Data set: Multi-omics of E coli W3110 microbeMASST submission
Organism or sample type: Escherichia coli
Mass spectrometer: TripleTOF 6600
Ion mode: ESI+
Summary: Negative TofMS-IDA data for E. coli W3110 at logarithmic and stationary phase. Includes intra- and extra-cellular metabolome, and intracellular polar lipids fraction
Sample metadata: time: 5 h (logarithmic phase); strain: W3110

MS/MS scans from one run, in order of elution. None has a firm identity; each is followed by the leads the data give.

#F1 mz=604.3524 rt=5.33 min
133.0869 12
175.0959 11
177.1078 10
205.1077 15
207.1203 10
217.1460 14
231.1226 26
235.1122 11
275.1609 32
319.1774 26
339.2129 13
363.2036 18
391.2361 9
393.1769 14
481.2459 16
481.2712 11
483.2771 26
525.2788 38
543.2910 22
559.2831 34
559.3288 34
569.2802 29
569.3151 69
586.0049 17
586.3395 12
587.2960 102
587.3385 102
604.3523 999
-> Neutral losses: H2O to 586.3395, H2O + NH3 to 569.3151, CH3NO to 559.3288.

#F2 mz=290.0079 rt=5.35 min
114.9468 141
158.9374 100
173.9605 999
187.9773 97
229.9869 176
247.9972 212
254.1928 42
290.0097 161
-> Neutral losses: C2H2O to 247.9972, C2H4O2 to 229.9869.

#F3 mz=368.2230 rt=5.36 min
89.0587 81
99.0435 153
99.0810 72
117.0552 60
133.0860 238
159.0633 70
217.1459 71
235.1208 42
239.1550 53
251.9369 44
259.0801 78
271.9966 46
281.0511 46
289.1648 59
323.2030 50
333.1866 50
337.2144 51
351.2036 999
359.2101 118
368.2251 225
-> Small ions: 133.0860 C6H13O3+, 99.0810 C6H11O+, 89.0587 C4H9O2+.

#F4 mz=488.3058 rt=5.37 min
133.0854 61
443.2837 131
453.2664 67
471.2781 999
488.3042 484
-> Neutral losses: NH3 to 471.2781, CH3NO to 443.2837.

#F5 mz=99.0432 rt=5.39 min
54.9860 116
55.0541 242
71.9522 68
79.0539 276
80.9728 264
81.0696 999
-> Neutral losses: CO2 to 55.0541. Small ions: 55.0541 C4H7+.

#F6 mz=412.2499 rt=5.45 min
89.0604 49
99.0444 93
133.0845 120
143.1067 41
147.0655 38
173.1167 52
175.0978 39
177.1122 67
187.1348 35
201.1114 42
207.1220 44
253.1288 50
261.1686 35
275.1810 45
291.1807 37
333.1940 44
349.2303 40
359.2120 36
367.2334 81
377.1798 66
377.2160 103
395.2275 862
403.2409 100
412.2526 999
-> Small ions: 99.0444 C5H7O2+, 89.0604 C4H9O2+.

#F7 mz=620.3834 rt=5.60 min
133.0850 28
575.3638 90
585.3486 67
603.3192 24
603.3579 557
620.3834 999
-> Neutral losses: NH3 to 603.3579. Candidate ion formulas, none certain: C31H60NO7P2+ 0.27.

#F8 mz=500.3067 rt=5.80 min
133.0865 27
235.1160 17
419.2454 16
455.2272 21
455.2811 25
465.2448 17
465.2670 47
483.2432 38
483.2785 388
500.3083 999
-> Neutral losses: NH3 to 483.2785, H2O + NH3 to 465.2670.

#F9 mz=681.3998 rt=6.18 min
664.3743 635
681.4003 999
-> Neutral losses: NH3 to 664.3743. Candidate ion formulas, none certain: C41H53N4O5+ 0.28.

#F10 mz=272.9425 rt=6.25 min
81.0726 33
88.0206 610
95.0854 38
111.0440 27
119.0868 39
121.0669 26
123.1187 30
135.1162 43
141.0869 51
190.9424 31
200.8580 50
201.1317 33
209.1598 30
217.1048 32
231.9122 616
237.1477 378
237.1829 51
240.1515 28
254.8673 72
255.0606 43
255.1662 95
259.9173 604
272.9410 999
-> Unassigned.

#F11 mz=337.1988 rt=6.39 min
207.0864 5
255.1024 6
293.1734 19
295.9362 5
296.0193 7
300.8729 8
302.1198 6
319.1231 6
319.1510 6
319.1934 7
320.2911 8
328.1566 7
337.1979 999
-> Best ion formula, uncertain: C15H25N6O3+.

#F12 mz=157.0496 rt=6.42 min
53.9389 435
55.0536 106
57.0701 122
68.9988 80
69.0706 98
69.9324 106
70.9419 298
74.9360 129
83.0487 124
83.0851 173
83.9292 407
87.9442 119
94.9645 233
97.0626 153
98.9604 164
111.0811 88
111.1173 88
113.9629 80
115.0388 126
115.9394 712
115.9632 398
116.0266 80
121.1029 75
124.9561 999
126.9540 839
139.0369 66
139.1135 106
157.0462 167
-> Neutral losses: C2H2O to 115.0388, C2H2O3 to 83.0487. Main product ions: 115.0388 C5H7O3+, 83.0487 C5H7O+. Best ion formula, uncertain: C7H9O4+. Much of the strong signal is not assigned to this ion.

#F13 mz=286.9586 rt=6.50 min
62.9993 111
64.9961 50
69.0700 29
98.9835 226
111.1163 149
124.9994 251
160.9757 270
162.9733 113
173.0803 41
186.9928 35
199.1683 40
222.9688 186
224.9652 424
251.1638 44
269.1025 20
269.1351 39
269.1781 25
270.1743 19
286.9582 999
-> Best ion formula, uncertain: C6H13Cl3O4P+. What was isolated is the M+2 isotope of that ion.

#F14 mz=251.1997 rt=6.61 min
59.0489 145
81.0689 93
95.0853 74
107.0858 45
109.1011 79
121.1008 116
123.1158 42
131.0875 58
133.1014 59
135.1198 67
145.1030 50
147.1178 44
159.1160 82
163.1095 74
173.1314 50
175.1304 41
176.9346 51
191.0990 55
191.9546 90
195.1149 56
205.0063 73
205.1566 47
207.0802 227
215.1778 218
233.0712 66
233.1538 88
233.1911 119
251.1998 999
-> Neutral losses: 2 H2O to 215.1778, C2H6O to 205.1566. Peaks explained: 215.1778 C16H23+, 121.1008 C9H13+, 81.0689 C6H9+, 59.0489 C3H7O+. Best ion formula, uncertain: C16H27O2+.

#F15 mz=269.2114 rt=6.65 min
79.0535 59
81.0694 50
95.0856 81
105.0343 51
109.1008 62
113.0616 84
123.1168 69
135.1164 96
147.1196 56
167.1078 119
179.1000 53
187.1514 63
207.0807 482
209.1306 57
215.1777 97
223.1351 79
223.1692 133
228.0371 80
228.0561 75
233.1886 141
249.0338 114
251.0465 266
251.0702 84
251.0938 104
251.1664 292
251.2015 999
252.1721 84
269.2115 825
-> Neutral losses: 2 H2O to 233.1886, C2H6O to 223.1692. Ion formula C16H29O3+; adduct and structure open.

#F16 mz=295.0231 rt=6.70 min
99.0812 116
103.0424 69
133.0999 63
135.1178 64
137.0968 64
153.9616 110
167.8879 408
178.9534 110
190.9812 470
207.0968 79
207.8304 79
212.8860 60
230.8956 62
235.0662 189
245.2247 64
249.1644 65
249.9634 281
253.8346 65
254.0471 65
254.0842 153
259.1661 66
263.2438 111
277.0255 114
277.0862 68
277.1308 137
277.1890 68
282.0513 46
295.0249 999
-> Neutral losses: C2H7N to 249.9634. Small ions: 99.0812 C6H11O+.

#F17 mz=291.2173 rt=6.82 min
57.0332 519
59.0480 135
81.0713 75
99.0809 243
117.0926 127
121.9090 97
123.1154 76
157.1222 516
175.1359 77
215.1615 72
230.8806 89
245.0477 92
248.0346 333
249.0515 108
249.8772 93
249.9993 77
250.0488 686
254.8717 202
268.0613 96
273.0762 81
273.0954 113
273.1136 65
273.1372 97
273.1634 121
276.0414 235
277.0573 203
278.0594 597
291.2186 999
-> Small ions: 157.1222 C9H17O2+, 99.0809 C6H11O+, 57.0332 C3H5O+.

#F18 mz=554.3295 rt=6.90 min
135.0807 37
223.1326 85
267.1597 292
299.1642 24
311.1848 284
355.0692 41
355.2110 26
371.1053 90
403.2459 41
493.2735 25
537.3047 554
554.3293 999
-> Small ions: 135.0807 C9H11O+. Candidate ion formulas, none certain: C29H48NO9+ 0.27; C27H49NNaO9+ 0.14.

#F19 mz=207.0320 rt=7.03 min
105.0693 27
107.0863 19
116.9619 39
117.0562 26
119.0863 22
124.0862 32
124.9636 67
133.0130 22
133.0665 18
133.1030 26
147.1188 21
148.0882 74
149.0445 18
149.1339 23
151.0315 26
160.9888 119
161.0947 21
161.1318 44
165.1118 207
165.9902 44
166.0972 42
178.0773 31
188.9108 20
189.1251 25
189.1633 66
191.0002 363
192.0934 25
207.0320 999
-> Neutral losses: C2H6O to 160.9888.
